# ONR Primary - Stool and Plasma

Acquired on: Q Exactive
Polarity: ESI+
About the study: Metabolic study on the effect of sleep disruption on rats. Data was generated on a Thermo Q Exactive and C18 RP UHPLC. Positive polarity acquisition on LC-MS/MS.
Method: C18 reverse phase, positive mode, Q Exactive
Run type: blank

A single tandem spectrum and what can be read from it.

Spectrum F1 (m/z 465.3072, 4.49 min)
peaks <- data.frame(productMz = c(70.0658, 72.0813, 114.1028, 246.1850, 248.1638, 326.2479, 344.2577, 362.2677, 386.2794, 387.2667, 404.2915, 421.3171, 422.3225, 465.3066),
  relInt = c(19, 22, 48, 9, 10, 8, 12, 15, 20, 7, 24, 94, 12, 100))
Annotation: Tentative formulas, best first: C24H41N4O5+ 0.20. Losses from the precursor: CO2 to 421.3171. Small ions: 114.1028 C5H12N3+, 72.0813 C4H10N+.
